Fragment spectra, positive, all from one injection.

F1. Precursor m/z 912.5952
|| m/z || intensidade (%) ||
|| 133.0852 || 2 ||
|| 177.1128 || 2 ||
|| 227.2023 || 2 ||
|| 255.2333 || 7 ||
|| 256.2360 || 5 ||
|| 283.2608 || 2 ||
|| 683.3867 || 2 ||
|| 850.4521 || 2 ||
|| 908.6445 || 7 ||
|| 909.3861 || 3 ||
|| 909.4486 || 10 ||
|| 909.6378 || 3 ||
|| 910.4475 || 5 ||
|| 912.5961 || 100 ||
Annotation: Ion formula probably C49H87NO12P+. This scan alone may not settle the call. RT = 6.8 min

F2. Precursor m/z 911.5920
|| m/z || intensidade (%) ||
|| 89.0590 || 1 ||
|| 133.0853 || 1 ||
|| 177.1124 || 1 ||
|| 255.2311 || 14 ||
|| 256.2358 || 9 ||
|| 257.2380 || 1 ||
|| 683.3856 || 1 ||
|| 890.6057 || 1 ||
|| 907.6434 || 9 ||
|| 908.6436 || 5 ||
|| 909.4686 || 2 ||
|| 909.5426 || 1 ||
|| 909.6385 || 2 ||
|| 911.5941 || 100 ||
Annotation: [M+Na]+ of C44H88O17; probably CCCCCCCCCCCCCC(=O)OCCOCCOCCOCCOCCOCCOCCOCCOCCOCCOCCOCCOCCOCCOCCO or a near isomer. RT = 6.8 min

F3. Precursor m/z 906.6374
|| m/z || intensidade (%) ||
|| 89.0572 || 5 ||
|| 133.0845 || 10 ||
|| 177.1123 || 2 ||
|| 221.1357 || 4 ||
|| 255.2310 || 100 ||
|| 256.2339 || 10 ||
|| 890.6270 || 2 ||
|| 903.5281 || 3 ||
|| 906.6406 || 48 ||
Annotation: Tentatively Menaquinone-4, CC(C)=CCCC(C)=CCCC(C)=CCCC(C)=CCC1=C(C)C(=O)c2ccccc2C1=O (C31H40O2, [2M+NH4]+). This ion alone may not settle the call. RT = 6.8 min.
Annotated peaks: 906.6406 precursor | 255.2310 C16H31O2+

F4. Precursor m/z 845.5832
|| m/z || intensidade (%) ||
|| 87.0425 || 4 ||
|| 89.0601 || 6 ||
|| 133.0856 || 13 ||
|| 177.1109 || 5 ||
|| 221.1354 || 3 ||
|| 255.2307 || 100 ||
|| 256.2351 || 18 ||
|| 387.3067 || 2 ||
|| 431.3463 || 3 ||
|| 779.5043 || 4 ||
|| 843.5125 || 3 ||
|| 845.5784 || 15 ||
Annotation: Ion formula probably C42H85O16+. This ion alone may not settle the call. RT = 6.8 min.
Annotated peaks: 845.5784 precursor | 255.2307 C16H31O2+ | 177.1109 C8H17O4+ | 133.0856 C6H13O3+ | 89.0601 C4H9O2+

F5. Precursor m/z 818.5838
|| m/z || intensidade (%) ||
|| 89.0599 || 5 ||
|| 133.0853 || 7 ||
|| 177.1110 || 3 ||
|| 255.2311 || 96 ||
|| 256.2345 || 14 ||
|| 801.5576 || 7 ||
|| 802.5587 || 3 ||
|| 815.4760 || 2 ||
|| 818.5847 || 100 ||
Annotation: [M+NH4]+ of C40H80O15; probably CCCCCCCCCCCCCC(=O)OCCOCCOCCOCCOCCOCCOCCOCCOCCOCCOCCOCCOCCO or a near isomer. Likely class: Fatty Acyls. RT = 6.8 min.
Candidates for C40H80O15 [M+NH4]+, with the chance of each: 0.78 CCCCCCCCCCCCCC(=O)OCCOCCOCCOCCOCCOCCOCCOCCOCCOCCOCCOCCOCCO | 0.22 other
Annotated peaks: 818.5847 precursor | 801.5576 C40H81O15+ loss of NH3 | 255.2311 C16H31O2+ | 133.0853 C6H13O3+ | 89.0599 C4H9O2+

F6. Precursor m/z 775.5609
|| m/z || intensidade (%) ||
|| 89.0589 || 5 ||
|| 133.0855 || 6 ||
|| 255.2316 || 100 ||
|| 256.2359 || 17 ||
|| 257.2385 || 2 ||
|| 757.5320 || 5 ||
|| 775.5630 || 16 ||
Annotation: Ion formula probably C39H81O14+. The selected precursor is its M+2 isotope peak. RT = 6.8 min

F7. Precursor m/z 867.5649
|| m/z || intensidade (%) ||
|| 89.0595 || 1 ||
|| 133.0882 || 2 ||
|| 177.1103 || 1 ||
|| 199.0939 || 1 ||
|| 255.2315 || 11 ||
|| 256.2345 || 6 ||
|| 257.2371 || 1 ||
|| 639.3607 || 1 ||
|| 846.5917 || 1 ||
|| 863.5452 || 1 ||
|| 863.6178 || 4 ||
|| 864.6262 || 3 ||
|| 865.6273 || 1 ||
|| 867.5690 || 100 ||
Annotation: Ion formula probably C42H84NaO16+. This ion alone may not settle the call. RT = 6.8 min

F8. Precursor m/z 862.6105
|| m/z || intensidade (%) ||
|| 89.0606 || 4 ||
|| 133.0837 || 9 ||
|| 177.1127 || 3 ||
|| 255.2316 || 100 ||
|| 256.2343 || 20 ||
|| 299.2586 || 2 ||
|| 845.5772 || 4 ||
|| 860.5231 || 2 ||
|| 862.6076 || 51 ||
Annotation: [M+NH4]+ of C42H84O16; probably CCCCCCCCCCCCCC(=O)OCCOCCOCCOCCOCCOCCOCCOCCOCCOCCOCCOCCOCCOCCO or a near isomer. Likely class: Fatty Acyls. RT = 6.8 min.
Candidates for C42H84O16 [M+NH4]+, with the chance of each: 0.78 CCCCCCCCCCCCCC(=O)OCCOCCOCCOCCOCCOCCOCCOCCOCCOCCOCCOCCOCCOCCO | 0.22 other
Annotated peaks: 862.6076 precursor | 255.2316 C16H31O2+ | 89.0606 C4H9O2+

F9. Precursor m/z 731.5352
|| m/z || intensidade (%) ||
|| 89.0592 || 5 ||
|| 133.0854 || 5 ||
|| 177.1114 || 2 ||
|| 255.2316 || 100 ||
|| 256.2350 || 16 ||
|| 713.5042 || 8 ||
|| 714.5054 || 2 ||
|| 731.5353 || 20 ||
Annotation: Ion formula probably C37H77O13+. The selected precursor is its M+2 isotope peak. RT = 6.8 min

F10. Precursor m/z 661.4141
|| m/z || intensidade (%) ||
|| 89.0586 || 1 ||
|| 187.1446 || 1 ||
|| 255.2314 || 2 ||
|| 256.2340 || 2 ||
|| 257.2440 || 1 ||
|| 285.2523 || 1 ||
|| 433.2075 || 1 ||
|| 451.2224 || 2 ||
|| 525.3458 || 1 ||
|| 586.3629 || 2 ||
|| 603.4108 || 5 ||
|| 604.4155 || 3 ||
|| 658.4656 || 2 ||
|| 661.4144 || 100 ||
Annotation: The ion is C32H62NaO12+. This scan alone may not settle the call. RT = 6.9 min

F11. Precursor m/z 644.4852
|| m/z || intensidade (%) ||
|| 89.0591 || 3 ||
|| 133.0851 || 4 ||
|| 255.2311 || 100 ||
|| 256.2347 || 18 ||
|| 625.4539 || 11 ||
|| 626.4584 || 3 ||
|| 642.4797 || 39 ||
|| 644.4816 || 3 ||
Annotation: Ion formula probably C34H71KNO7+. This ion alone may not settle the call. RT = 6.9 min.
Annotated peaks: 255.2311 C16H31O2+

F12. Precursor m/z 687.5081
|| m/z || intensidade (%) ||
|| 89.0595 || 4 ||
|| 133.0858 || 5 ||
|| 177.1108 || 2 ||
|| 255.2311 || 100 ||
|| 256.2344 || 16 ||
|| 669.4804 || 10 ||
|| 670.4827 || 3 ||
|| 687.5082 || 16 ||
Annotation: Ion formula probably C35H73O12+. Likely class: Organooxygen compounds. The selected precursor is its M+2 isotope peak. RT = 6.9 min

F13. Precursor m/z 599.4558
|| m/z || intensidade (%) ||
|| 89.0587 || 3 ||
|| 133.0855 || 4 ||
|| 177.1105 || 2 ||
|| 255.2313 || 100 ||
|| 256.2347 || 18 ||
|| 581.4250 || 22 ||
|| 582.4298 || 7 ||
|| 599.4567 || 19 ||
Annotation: Ion formula probably C31H65O10+. The selected precursor is its M+2 isotope peak. RT = 6.9 min

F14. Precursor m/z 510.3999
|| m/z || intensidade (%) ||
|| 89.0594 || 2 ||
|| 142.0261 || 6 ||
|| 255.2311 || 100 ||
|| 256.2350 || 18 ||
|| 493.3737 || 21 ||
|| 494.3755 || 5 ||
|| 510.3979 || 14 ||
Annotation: [M+NH4]+ of C26H52O8; a weak lead is CCCCCCCCCCCCCC(=O)OCCOCCOCCOCCOCCOCCO or something close to it. Likely class: Fatty Acyls. RT = 6.9 min.
Candidates for C26H52O8 [M+NH4]+, with the chance of each: 0.60 CCCCCCCCCCCCCC(=O)OCCOCCOCCOCCOCCOCCO | 0.40 other
Annotated peaks: 510.3979 precursor | 493.3737 C26H53O8+ loss of NH3 | 255.2311 C16H31O2+

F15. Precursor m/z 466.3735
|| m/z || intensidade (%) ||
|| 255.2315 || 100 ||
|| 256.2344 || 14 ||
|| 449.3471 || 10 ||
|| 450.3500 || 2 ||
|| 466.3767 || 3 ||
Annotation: [M+NH4]+ of C24H48O7; a weak lead is CCCCCCCCCCCCCC(=O)OCCOCCOCCOCCOCCO or something close to it. Likely class: Fatty Acyls. RT = 6.9 min.
Candidates for C24H48O7 [M+NH4]+, with the chance of each: 0.67 CCCCCCCCCCCCCC(=O)OCCOCCOCCOCCOCCO | 0.33 other
Annotated peaks: 466.3767 precursor | 449.3471 C24H49O7+ loss of NH3 | 255.2315 C16H31O2+

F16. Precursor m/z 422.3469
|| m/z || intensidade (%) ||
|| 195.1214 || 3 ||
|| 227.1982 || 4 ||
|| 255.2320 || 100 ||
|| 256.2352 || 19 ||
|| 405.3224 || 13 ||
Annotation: The ion is C22H48NO6+. Much of the strong signal is not assigned to this ion. RT = 7.0 min

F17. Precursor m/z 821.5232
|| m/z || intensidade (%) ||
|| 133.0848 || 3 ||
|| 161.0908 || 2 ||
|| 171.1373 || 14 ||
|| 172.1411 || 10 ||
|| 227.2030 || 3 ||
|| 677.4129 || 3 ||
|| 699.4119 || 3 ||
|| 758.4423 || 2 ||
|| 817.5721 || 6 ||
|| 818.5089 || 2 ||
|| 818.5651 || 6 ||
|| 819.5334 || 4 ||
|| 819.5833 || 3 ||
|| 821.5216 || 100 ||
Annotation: Ion formula probably C40H78NaO15+. This scan alone may not settle the call. RT = 7.0 min

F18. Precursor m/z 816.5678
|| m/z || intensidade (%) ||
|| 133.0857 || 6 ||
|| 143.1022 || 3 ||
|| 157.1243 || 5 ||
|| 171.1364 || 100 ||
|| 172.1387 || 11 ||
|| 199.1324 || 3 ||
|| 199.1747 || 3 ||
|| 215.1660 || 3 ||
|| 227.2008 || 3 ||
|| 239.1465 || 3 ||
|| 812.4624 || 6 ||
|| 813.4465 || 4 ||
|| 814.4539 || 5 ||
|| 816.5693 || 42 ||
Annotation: The ion is C40H82NO15+. This scan alone may not settle the call. RT = 7.0 min

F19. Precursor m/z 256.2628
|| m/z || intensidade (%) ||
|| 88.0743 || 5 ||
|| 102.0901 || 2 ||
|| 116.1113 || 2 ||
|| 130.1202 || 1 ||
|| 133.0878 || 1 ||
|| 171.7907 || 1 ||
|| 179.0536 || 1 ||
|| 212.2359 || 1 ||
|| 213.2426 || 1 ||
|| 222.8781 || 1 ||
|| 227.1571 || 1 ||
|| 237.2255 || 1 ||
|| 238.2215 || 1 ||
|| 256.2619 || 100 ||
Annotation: C16H34NO+; most likely C16H33NO as [M+H]+. No structure assigned. RT = 7.0 min

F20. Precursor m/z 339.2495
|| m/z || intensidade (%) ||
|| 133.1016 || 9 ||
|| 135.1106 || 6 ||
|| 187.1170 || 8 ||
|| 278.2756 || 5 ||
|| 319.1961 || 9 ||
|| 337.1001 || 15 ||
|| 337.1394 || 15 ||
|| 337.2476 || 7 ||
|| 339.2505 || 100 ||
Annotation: Ion formula probably C18H36NaO4+. This scan alone may not settle the call. RT = 7.0 min

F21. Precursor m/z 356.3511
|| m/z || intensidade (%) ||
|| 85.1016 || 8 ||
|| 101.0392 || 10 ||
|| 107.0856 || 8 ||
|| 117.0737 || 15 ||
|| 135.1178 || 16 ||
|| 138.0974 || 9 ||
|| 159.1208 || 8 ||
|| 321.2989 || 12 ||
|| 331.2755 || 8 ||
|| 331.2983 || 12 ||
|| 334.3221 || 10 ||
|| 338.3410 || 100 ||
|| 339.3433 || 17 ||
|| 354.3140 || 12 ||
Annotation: C22H46NO2+; most likely C22H45NO2 as [M+H]+. No structure assigned. RT = 7.1 min.
Annotated peaks: 338.3410 C22H44NO+ loss of H2O | 107.0856 C8H11+ | 85.1016 C6H13+

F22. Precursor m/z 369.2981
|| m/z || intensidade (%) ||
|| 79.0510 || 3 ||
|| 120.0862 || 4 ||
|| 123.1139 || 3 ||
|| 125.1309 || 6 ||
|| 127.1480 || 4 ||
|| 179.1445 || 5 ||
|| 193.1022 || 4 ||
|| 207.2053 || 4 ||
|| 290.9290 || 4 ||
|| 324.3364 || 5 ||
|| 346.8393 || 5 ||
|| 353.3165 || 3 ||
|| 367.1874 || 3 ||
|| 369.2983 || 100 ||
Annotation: Ion formula probably C22H41O4+. This scan alone may not settle the call. RT = 7.1 min

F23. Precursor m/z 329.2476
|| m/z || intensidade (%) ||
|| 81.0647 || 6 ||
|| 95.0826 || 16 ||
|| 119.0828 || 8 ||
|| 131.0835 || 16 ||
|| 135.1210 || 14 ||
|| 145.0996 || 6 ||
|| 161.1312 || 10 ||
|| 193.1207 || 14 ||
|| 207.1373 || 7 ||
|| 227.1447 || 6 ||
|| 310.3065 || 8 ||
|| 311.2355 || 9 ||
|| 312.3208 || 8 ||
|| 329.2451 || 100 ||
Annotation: The ion is C22H33O2+. This scan alone may not settle the call. RT = 7.1 min

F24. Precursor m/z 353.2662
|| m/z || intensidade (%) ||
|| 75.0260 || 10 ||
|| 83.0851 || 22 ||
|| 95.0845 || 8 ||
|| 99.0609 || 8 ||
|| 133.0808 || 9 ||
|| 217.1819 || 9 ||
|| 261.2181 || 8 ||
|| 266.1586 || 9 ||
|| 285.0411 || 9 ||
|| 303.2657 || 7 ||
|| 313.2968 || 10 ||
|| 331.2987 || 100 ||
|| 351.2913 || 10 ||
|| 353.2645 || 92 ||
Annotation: The ion is C19H38NaO4+. This ion alone may not settle the call. RT = 7.2 min

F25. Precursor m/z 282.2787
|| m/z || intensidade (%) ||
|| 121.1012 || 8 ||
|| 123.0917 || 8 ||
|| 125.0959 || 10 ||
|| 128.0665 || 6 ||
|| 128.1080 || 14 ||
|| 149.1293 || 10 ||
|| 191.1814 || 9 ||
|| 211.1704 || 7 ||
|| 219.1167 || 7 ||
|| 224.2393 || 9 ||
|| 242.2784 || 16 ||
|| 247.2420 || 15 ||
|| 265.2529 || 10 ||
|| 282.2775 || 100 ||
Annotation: Ion formula probably C18H36NO+. RT = 7.2 min

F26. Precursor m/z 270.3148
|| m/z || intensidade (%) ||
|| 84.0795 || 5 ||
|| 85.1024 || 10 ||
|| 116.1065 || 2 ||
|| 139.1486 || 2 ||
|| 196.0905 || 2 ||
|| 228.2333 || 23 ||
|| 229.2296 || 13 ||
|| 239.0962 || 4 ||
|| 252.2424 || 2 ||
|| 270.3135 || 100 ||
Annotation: Ion formula probably C18H40N+. RT = 7.3 min

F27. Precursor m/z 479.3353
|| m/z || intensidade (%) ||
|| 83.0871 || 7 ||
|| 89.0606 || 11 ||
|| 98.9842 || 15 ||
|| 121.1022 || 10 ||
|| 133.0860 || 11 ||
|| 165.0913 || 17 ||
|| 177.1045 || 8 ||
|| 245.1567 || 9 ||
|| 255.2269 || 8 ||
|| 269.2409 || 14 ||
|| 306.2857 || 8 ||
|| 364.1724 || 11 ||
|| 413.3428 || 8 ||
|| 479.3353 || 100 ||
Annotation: Ion formula probably C28H47O6+. This scan alone may not settle the call. RT = 7.3 min

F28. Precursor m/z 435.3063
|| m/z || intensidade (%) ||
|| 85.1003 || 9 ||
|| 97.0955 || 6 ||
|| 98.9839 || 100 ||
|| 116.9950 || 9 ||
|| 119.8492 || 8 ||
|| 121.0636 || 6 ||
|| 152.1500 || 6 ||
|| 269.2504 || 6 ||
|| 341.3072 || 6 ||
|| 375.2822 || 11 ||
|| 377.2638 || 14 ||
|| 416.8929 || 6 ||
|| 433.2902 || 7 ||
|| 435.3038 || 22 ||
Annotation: By mass alone: 85.1003 C6H13+. Tentative formulas, best first: C24H44NaO5+ 0.16. RT = 7.3 min

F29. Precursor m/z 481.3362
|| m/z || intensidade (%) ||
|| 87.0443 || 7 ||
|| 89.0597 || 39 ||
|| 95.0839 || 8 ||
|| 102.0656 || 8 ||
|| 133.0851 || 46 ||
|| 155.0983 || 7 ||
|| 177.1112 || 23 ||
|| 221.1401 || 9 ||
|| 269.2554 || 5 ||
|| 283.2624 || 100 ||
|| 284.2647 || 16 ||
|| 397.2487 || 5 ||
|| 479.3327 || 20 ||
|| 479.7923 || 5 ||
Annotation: By mass alone: 102.0656 C3H8N3O+, 89.0597 C4H9O2+, 87.0443 C4H7O2+. Commonly read as 89.0597 (polyethylene glycol unit), though other structures fit. RT = 7.3 min

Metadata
Organism or sample type: Homo sapiens
MS platform: maXis
Study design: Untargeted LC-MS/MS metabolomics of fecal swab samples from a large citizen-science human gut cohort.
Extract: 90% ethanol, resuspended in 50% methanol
Material: feces
Title: AmericanGut3K dataset
Tags: Fecal
